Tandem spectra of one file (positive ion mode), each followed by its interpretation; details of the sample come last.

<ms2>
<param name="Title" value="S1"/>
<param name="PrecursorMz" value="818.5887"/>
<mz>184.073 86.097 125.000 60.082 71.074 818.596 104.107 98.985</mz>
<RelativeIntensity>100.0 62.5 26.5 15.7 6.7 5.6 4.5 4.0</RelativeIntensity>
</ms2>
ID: A weak lead: PC 36:2;O2, C44H84NO10P, [M+H]+. Retention 13.7 min.

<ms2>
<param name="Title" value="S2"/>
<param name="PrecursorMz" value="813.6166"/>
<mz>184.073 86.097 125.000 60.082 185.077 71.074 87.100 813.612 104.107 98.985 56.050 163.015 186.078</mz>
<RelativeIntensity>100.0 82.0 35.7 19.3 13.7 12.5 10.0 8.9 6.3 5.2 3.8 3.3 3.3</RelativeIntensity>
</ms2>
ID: Low-mass fragments fit 104.107 C5H14NO+, 86.097 C5H12N+, 60.082 C3H10N+. No confident formula. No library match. Retention 13.8 min.

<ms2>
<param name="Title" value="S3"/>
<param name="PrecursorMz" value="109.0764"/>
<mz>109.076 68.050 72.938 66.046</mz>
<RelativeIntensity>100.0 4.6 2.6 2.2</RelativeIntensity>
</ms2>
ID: Best ion formula, uncertain: C6H9N2+. Retention 13.8 min.

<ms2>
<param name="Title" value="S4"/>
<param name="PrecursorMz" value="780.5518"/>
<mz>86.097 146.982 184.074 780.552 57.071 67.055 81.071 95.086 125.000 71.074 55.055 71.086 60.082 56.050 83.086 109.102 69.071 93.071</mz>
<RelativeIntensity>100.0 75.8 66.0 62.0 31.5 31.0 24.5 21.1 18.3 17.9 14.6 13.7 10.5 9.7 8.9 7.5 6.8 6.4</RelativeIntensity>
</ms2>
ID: Probably PC 34:2, C42H80NO8P, as [M+Na]+. Another ion of the same compound would help confirm this. Retention 13.9 min.

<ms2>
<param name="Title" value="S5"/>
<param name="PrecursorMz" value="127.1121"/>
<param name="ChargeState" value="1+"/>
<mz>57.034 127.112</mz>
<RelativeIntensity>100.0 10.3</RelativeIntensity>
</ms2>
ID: Ion C8H15O+, likely [M+H]+ of C8H14O; structure open. Retention 14.1 min.
Chance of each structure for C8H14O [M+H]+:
  2-ethyl-2-hexenal, CCCC=C(C=O)CC, p=26%
  2-methyl-3-prop-1-ynoxybutane, CC#COC(C)C(C)C, p=3%
  not listed, p=71%

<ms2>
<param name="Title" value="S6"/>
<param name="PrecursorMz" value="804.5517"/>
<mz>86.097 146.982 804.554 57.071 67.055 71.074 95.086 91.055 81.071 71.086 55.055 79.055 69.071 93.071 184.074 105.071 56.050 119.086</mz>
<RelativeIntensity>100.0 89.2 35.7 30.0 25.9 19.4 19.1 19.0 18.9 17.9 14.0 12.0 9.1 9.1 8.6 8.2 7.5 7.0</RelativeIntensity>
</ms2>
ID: Ion C44H80NNaO8P+, likely [M+Na]+ of C44H80NO8P; structure open. Class: Glycerophospholipids. Retention 14.2 min.

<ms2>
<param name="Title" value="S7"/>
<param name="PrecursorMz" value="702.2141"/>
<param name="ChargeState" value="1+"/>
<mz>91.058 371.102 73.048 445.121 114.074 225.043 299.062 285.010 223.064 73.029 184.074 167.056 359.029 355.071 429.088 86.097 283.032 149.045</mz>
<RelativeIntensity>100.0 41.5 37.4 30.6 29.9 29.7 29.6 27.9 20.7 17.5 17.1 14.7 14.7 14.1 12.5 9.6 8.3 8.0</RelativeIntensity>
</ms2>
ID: Reads as siloxane background ion. Retention 14.3 min.

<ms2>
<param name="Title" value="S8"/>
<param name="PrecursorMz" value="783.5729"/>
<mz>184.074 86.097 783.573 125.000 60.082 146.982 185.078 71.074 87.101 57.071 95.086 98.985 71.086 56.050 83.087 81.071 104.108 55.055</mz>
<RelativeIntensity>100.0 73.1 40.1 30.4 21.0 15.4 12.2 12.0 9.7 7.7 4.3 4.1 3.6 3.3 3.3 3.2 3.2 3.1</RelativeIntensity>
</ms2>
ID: Low-mass fragments fit 86.097 C5H12N+, 60.082 C3H10N+, 57.071 C4H9+. No confident formula. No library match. Retention 14.3 min.

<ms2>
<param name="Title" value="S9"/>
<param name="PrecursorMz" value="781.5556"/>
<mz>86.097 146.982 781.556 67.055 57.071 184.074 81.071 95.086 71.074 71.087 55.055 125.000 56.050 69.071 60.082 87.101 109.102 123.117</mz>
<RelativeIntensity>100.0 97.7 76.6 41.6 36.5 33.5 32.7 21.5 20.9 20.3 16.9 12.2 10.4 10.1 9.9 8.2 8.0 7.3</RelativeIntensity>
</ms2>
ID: Probably PC 34:2, C42H80NO8P, as [M+Na]+. The selected precursor is its M+1 isotope peak. Retention 14.4 min.

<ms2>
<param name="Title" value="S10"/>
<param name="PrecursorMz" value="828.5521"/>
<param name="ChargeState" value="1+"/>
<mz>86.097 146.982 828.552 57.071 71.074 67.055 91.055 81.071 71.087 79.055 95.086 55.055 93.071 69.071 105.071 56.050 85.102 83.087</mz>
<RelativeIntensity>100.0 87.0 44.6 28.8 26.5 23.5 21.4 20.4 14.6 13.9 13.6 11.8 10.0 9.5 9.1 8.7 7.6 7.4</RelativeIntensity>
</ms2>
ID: Probably PC 38:6, C46H80NO8P, as [M+Na]+. Retention 14.5 min.

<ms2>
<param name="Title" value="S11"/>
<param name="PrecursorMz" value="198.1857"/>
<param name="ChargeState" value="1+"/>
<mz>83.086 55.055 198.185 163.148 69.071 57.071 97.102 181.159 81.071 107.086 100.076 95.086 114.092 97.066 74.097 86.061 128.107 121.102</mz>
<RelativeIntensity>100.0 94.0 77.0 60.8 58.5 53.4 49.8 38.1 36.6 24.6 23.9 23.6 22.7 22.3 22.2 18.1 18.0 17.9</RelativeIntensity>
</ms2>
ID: Mass differences fit NH3 to 181.159, H2O + NH3 to 163.148. [M+H]+ of C12H23NO, probably Azacyclotridecan-2-one, O=C1CCCCCCCCCCCN1. Retention 14.5 min.
Chance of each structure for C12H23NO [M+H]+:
  Azacyclotridecan-2-one, O=C1CCCCCCCCCCCN1, p=74%
  not listed, p=26%

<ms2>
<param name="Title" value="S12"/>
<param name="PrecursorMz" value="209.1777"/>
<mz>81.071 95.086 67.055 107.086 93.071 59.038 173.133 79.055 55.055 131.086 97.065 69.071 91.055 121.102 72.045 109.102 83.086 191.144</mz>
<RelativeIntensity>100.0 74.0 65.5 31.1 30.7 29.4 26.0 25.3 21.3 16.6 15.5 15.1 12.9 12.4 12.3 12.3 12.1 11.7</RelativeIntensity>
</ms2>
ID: No confident formula. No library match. Retention 14.5 min.

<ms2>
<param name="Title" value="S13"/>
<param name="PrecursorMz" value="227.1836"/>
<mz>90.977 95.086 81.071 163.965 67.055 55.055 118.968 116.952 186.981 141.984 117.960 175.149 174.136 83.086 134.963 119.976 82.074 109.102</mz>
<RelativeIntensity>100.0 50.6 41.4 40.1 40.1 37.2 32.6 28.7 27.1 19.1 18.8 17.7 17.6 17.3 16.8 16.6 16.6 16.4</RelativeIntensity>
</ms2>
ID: Composition C13H24NO2+; not identified further. The selected precursor is its M+1 isotope peak. Retention 14.5 min.

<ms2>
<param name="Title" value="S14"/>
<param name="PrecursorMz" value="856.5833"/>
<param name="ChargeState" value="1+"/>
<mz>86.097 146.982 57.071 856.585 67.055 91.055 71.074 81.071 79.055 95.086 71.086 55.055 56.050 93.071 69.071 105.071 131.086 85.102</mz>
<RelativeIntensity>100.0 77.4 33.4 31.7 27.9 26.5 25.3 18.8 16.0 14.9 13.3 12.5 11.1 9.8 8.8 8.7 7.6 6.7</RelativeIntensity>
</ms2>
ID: Probably PC 40:6, C48H84NO8P, as [M+Na]+. Retention 14.6 min.

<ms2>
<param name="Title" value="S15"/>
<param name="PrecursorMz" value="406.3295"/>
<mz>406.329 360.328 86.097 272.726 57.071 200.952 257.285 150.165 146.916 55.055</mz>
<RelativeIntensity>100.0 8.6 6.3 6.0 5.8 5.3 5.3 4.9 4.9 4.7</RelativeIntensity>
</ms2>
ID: Composition C23H45NNaO3+; not identified further. Another ion of the same compound would help confirm this. Retention 14.8 min.

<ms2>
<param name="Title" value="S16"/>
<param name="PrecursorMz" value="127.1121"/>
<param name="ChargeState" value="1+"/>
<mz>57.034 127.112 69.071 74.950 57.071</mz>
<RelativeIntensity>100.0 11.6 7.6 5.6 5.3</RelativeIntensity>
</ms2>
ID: Main product ions: 69.071 C5H9+, 57.034 C3H5O+. Ion C8H15O+, likely [M+H]+ of C8H14O; structure open. Retention 15.2 min.
Chance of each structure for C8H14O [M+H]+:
  2-ethyl-2-hexenal, CCCC=C(C=O)CC, p=31%
  not listed, p=69%

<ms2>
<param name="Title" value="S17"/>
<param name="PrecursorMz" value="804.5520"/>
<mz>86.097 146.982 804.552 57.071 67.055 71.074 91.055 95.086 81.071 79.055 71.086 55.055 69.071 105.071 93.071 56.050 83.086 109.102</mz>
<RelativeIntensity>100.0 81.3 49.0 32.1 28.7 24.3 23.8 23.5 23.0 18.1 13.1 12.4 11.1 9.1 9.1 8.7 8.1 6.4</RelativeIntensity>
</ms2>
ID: Ion C44H80NNaO8P+, likely [M+Na]+ of C44H80NO8P; structure open. Class: Glycerophospholipids. Retention 15.2 min.

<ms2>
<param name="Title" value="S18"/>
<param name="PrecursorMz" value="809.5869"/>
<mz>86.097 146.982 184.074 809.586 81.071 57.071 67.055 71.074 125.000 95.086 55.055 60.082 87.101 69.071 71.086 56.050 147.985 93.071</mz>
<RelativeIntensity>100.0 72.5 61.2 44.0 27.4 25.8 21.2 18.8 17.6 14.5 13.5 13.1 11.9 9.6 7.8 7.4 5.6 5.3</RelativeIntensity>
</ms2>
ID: Low-mass fragments fit 86.097 C5H12N+, 81.071 C6H9+, 57.071 C4H9+. No confident formula. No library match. Retention 15.4 min.

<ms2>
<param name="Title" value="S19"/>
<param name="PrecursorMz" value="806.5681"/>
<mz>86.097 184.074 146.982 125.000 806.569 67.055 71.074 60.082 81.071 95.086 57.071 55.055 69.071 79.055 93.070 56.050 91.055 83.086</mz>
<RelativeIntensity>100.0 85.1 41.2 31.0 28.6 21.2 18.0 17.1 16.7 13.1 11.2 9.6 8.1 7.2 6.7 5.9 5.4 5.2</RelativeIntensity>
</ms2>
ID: Probably PC 38:6, C46H80NO8P, as [M+H]+. Retention 15.4 min.

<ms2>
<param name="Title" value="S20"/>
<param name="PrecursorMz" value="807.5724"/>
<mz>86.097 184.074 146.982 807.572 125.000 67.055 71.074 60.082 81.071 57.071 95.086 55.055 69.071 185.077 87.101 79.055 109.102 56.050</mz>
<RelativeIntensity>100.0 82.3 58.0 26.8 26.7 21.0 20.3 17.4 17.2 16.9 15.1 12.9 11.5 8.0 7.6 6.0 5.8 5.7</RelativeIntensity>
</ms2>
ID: Probably PC 38:6, C46H80NO8P, as [M+H]+. The selected precursor is its M+1 isotope peak. Retention 15.5 min.

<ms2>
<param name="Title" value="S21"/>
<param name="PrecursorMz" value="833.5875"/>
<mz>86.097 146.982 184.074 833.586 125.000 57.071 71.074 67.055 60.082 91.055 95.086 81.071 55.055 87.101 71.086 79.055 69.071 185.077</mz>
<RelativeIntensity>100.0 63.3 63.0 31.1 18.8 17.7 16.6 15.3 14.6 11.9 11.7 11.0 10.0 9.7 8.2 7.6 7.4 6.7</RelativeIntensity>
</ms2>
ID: A weak lead: PC 40:7, C48H82NO8P, [M+H]+. The selected precursor is its M+1 isotope peak. Retention 15.5 min.

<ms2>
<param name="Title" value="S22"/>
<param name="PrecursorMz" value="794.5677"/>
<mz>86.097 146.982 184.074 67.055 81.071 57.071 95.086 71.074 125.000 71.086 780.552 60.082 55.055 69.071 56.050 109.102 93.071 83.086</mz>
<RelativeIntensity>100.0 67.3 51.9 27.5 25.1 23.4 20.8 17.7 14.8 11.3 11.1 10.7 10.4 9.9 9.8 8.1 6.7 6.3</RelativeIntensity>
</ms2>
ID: Ion C43H82NNaO8P+, likely [M+Na]+ of C43H82NO8P; structure open. Retention 15.5 min.

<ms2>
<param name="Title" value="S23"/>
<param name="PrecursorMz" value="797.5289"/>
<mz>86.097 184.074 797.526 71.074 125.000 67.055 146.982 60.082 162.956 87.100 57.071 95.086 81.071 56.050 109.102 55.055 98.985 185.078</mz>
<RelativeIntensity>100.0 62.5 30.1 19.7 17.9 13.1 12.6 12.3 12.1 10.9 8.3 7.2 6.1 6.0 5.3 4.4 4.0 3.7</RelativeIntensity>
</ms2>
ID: Low-mass fragments fit 86.097 C5H12N+, 67.055 C5H7+, 60.082 C3H10N+. No confident formula. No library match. Retention 15.5 min.

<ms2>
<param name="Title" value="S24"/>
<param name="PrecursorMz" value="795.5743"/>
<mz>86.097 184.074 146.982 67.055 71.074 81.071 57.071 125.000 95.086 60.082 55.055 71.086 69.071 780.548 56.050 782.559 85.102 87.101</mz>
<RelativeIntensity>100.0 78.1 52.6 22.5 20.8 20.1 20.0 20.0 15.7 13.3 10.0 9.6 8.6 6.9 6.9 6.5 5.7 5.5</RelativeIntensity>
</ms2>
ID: Best ion formula, uncertain: C45H81NO8P+. Retention 15.5 min.

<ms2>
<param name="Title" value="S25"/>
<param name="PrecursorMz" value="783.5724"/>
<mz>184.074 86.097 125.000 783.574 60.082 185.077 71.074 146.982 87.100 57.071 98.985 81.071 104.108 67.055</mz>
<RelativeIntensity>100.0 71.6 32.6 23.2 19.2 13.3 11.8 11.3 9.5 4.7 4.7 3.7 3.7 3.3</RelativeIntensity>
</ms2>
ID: Low-mass fragments fit 86.097 C5H12N+, 60.082 C3H10N+. No confident formula. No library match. Retention 15.6 min.

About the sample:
Species: Mus musculus
Instrument: Q Exactive
Preparation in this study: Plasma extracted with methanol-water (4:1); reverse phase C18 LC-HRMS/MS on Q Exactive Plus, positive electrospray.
Run details: health: healthy; extract: methanol-water (4:1); treatment: prebiotic; strain: C57Bl/6j; material: blood plasma; method: C18 positive, Q Exactive Plus
Study: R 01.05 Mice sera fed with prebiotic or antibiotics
